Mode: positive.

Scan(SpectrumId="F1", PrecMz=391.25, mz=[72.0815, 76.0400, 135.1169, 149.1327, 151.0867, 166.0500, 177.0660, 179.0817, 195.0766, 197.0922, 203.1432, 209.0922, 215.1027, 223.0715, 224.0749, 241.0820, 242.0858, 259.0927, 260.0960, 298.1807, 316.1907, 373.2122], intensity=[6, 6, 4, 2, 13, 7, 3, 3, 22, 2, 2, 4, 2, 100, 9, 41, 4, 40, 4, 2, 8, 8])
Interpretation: Small ions: 76.0400 C2H6NO2+, 72.0815 C4H10N+. No confident formula. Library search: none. tR 36.3 min.

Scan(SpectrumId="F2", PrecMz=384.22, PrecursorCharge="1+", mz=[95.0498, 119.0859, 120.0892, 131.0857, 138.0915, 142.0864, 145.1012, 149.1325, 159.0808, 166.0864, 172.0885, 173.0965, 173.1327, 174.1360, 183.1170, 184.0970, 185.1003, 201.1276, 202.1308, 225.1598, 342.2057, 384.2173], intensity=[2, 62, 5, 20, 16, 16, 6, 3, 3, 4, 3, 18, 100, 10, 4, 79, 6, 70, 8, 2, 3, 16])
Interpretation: Small ions: 145.1012 C11H13+, 131.0857 C10H11+, 119.0859 C9H11+. No confident formula. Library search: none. tR 36.4 min.

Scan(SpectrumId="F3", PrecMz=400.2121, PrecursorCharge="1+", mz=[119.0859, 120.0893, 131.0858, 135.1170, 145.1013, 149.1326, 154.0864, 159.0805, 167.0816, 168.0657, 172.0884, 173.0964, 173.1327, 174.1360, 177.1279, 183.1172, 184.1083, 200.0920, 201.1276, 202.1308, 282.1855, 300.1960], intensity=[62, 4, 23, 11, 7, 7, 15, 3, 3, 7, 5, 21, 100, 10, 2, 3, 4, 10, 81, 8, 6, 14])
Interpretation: Small ions: 149.1326 C11H17+, 145.1013 C11H13+, 131.0858 C10H11+, 119.0859 C9H11+. No confident formula. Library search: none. tR 36.4 min.

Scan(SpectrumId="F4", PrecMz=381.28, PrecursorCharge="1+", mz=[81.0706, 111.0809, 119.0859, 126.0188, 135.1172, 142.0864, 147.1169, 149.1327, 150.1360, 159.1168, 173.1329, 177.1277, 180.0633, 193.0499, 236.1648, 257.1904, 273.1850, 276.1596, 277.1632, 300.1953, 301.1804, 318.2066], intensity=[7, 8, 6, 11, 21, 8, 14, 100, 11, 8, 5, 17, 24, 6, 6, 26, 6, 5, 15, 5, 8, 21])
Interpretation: Small ions: 159.1168 C12H15+, 149.1327 C11H17+, 147.1169 C11H15+, 126.0188 C5H4NO3+, 119.0859 C9H11+, 111.0809 C7H11O+, 81.0706 C6H9+. No confident formula. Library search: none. tR 36.4 min.

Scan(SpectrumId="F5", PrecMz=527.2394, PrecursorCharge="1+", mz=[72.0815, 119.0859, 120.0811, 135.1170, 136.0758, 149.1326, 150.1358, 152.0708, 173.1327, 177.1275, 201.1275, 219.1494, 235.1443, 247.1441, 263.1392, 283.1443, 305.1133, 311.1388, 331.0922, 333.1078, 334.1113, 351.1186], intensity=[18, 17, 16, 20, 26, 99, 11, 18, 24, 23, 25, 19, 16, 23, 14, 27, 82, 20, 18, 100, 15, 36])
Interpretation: Small ions: 149.1326 C11H17+, 120.0811 C8H10N+, 119.0859 C9H11+, 72.0815 C4H10N+. Possible markers: 120.0811 (phenylalanine immonium). No confident formula. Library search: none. tR 36.4 min.

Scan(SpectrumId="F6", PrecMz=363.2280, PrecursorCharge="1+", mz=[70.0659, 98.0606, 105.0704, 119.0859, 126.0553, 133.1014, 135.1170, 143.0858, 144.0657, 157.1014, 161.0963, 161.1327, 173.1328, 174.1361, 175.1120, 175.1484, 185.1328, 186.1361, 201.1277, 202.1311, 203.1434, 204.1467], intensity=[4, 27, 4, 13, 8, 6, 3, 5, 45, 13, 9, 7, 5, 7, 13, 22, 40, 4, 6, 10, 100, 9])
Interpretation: Small ions: 161.1327 C12H17+, 157.1014 C12H13+, 144.0657 C6H10NO3+, 133.1014 C10H13+, 119.0859 C9H11+, 98.0606 C5H8NO+. No confident formula. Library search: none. tR 36.4 min.

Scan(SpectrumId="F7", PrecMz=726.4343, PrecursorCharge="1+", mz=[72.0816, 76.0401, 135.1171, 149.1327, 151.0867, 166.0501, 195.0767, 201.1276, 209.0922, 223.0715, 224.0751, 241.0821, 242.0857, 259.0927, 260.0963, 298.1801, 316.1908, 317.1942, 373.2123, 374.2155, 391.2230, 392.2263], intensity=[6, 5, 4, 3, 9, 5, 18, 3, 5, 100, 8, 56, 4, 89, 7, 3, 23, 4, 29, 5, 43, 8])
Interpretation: Small ions: 76.0401 C2H6NO2+, 72.0816 C4H10N+. No confident formula. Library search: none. tR 36.5 min.

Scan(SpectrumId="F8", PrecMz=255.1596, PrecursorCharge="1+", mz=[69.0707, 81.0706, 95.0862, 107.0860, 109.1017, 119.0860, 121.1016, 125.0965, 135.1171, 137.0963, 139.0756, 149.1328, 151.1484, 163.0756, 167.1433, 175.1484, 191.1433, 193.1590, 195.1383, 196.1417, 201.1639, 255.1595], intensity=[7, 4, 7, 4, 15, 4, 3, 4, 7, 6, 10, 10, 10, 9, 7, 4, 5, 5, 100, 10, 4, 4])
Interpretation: Small ions: 151.1484 C11H19+, 149.1328 C11H17+, 109.1017 C8H13+, 95.0862 C7H11+, 69.0707 C5H9+. No confident formula. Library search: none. tR 36.5 min.

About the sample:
Species: Aspergillus aculeatus
MS platform: Q Exactive
Title: FAC-MS A terreus
Accession: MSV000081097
